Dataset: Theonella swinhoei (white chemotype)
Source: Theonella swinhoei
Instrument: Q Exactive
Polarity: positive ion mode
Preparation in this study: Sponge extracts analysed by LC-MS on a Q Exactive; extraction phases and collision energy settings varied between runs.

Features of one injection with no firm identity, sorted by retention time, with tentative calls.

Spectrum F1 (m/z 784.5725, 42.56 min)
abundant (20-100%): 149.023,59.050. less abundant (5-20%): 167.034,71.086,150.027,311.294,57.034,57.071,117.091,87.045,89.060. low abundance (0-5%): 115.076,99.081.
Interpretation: Fragments with one fitting formula: 117.091 C6H13O2+, 89.060 C4H9O2+, 87.045 C4H7O2+, 71.086 C5H11+, 59.050 C3H7O+, 57.071 C4H9+, 57.034 C3H5O+.

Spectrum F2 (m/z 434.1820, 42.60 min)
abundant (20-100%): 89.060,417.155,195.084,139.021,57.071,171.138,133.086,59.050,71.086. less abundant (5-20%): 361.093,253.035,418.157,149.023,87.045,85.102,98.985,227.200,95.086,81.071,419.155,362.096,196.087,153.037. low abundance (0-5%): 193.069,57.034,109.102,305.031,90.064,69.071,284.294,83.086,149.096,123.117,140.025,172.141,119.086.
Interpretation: Fragments with one fitting formula: 95.086 C7H11+, 89.060 C4H9O2+, 87.045 C4H7O2+, 85.102 C6H13+, 81.071 C6H9+, 71.086 C5H11+, 59.050 C3H7O+, 57.071 C4H9+. Possible markers: 89.060 (polyethylene glycol unit).

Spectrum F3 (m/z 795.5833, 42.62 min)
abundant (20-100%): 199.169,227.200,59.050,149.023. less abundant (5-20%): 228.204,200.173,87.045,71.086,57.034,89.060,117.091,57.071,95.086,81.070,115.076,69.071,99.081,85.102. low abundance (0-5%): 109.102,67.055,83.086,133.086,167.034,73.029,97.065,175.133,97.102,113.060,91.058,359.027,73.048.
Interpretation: Fragments with one fitting formula: 117.091 C6H13O2+, 115.076 C6H11O2+, 99.081 C6H11O+, 95.086 C7H11+, 89.060 C4H9O2+, 87.045 C4H7O2+, 85.102 C6H13+, 81.070 C6H9+, 71.086 C5H11+, 69.071 C5H9+, 59.050 C3H7O+, 57.071 C4H9+, 57.034 C3H5O+.

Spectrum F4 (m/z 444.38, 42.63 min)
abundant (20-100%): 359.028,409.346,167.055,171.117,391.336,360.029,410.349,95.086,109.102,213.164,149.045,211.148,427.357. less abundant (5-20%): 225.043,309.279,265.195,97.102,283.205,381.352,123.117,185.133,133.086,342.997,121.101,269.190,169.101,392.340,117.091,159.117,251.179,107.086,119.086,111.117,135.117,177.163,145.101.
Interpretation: Fragments with one fitting formula: 171.117 C13H15+, 169.101 C13H13+, 159.117 C12H15+, 135.117 C10H15+, 123.117 C9H15+, 121.101 C9H13+, 119.086 C9H11+, 117.091 C6H13O2+, 111.117 C8H15+, 109.102 C8H13+, 107.086 C8H11+, 97.102 C7H13+, 95.086 C7H11+.

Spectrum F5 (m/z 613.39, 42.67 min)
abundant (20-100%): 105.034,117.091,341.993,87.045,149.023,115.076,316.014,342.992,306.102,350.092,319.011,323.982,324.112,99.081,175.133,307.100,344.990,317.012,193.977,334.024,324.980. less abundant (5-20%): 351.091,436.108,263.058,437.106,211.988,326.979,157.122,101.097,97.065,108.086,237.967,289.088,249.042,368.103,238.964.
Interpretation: Fragments with one fitting formula: 117.091 C6H13O2+, 115.076 C6H11O2+, 101.097 C6H13O+, 99.081 C6H11O+, 97.065 C6H9O+, 87.045 C4H7O2+.

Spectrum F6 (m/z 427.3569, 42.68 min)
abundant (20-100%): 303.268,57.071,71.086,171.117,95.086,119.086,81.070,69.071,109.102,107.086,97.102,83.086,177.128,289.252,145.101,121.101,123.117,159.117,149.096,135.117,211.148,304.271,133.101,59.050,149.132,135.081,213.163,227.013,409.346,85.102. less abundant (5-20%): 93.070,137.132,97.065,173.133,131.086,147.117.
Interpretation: Fragments with one fitting formula: 173.133 C13H17+, 149.132 C11H17+, 147.117 C11H15+, 135.117 C10H15+, 131.086 C10H11+, 123.117 C9H15+, 121.101 C9H13+, 119.086 C9H11+, 109.102 C8H13+, 107.086 C8H11+, 97.102 C7H13+, 97.065 C6H9O+, 95.086 C7H11+, 93.070 C7H9+, 85.102 C6H13+, 83.086 C6H11+, 81.070 C6H9+, 71.086 C5H11+, 69.071 C5H9+, 59.050 C3H7O+, 57.071 C4H9+.

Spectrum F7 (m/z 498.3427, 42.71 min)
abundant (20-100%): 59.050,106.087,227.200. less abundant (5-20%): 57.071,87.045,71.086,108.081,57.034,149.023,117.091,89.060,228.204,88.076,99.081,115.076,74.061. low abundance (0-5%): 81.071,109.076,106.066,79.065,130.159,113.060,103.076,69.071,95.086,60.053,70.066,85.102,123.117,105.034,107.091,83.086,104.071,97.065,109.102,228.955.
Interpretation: Fragments with one fitting formula: 117.091 C6H13O2+, 115.076 C6H11O2+, 108.081 C7H10N+, 106.087 C4H12NO2+, 99.081 C6H11O+, 89.060 C4H9O2+, 88.076 C4H10NO+, 87.045 C4H7O2+, 74.061 C3H8NO+, 71.086 C5H11+, 59.050 C3H7O+, 57.071 C4H9+, 57.034 C3H5O+.

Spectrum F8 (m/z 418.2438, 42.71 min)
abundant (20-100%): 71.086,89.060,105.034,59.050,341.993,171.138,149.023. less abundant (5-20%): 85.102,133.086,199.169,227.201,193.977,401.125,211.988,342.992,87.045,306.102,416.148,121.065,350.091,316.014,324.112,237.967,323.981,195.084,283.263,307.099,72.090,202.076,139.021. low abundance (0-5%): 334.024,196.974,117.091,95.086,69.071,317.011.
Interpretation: Fragments with one fitting formula: 89.060 C4H9O2+, 87.045 C4H7O2+, 85.102 C6H13+, 71.086 C5H11+, 59.050 C3H7O+. Possible markers: 89.060 (polyethylene glycol unit).
